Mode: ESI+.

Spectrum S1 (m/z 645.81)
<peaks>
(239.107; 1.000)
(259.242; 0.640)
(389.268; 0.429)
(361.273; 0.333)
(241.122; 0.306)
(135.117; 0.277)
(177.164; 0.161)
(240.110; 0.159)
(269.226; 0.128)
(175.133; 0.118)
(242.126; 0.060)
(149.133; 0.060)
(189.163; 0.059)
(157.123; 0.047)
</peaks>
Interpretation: Small ions: 149.133 C11H17+, 135.117 C10H15+. Formula: undetermined. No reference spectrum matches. Retention time: 57.0 min.

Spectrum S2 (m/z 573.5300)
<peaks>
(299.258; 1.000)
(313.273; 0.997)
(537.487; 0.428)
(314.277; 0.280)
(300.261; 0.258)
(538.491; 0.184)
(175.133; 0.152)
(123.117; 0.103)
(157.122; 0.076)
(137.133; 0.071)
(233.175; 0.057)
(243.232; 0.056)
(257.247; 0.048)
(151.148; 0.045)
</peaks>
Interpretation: Small ions: 137.133 C10H17+, 123.117 C9H15+. Formula: undetermined. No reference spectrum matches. Retention time: 57.0 min.

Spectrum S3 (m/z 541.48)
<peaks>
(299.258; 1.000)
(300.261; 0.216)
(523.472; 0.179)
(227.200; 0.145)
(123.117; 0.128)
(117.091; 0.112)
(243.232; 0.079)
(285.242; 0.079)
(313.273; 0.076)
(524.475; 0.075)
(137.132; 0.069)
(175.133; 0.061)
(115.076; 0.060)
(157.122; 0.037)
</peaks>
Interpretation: Small ions: 137.132 C10H17+, 123.117 C9H15+, 117.091 C6H13O2+. Formula: undetermined. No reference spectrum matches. Retention time: 57.0 min.

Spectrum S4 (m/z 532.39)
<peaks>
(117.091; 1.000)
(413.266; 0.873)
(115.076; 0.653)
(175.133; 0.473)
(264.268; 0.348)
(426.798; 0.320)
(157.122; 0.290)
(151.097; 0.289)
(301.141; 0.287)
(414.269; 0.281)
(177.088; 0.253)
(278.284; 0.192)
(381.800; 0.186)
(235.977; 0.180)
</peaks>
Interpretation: Small ions: 117.091 C6H13O2+, 115.076 C6H11O2+. Formula: undetermined. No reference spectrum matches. Retention time: 57.0 min.

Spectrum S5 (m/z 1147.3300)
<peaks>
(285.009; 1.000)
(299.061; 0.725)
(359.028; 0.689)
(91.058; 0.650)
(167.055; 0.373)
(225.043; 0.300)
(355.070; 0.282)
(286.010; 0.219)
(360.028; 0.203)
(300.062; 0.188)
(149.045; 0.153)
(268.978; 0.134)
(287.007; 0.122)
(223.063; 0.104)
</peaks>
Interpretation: Reads as siloxane background ion. (p = 0.95). Retention time: 57.0 min.

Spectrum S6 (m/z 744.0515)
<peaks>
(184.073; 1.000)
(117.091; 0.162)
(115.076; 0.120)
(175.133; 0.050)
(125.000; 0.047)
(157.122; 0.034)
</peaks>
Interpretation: Small ions: 117.091 C6H13O2+, 115.076 C6H11O2+. Formula: undetermined. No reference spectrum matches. Retention time: 57.1 min.

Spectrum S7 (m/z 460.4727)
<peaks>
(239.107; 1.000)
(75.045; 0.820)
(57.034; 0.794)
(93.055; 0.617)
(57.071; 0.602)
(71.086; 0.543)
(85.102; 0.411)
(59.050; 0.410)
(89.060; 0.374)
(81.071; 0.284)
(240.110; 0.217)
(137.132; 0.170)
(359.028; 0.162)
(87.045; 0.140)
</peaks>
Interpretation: Small ions: 93.055 C3H9O3+, 75.045 C3H7O2+, 57.034 C3H5O+. Formula: undetermined. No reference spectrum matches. Retention time: 57.1 min.

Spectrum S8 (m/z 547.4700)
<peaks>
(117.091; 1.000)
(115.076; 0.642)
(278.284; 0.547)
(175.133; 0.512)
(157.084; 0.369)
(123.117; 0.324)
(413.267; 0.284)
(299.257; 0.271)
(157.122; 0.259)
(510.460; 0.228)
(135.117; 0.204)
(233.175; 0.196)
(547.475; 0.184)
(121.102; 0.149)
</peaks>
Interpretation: Small ions: 123.117 C9H15+, 117.091 C6H13O2+, 115.076 C6H11O2+. Formula: undetermined. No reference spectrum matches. Retention time: 57.1 min.

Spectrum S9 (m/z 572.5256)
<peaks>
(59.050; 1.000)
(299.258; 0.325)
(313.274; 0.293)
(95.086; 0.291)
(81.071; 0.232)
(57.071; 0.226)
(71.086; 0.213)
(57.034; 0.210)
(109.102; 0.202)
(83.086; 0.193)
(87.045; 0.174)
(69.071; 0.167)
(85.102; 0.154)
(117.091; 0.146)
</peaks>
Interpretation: Small ions: 95.086 C7H11+, 81.071 C6H9+, 59.050 C3H7O+. Formula: undetermined. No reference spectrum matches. Retention time: 57.1 min.

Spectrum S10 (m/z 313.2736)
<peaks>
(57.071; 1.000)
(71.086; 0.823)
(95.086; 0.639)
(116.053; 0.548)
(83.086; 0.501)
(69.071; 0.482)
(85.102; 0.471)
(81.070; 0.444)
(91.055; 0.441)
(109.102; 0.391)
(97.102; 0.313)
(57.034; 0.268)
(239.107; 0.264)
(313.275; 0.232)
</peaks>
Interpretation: Small ions: 95.086 C7H11+, 83.086 C6H11+, 71.086 C5H11+. Formula: undetermined. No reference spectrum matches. Retention time: 57.1 min.

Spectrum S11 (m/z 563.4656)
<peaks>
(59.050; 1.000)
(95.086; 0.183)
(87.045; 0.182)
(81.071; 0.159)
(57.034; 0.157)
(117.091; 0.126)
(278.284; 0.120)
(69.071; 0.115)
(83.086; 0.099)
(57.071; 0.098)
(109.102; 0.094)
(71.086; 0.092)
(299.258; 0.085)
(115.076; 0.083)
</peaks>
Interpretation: Small ions: 95.086 C7H11+, 87.045 C4H7O2+, 59.050 C3H7O+. Formula: undetermined. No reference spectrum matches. Retention time: 57.1 min.

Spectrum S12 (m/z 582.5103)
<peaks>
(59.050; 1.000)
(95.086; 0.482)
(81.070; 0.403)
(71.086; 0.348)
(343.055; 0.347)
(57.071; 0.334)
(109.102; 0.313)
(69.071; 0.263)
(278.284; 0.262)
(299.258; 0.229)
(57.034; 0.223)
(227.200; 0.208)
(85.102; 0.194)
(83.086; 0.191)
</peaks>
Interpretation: Small ions: 95.086 C7H11+, 81.070 C6H9+, 59.050 C3H7O+. Formula: undetermined. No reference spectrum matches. Retention time: 57.1 min.

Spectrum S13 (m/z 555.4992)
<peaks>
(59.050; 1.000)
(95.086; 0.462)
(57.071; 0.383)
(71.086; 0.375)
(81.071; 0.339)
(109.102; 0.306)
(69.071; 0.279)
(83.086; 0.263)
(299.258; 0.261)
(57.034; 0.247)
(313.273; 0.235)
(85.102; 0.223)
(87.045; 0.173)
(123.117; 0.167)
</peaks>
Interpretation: Small ions: 95.086 C7H11+, 71.086 C5H11+, 59.050 C3H7O+. Formula: undetermined. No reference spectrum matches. Retention time: 57.2 min.

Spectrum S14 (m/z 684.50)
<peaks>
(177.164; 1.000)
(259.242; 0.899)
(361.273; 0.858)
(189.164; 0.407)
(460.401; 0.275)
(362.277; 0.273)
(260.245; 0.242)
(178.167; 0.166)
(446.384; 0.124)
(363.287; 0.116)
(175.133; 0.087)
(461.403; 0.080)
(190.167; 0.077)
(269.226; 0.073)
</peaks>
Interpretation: Formula: undetermined. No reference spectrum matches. Retention time: 57.2 min.

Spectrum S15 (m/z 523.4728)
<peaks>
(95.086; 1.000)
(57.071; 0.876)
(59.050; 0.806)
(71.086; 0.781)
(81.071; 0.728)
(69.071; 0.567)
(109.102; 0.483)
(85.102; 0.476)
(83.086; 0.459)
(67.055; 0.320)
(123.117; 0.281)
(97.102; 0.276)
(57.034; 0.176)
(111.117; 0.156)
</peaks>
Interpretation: Small ions: 95.086 C7H11+, 71.086 C5H11+, 59.050 C3H7O+. Formula: undetermined. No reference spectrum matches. Retention time: 57.2 min.

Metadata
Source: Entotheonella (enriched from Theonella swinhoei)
Acquired on: Q Exactive
Data set: Theonella swinhoei (yellow chemotype) and Entotheonella enriched cell fractions
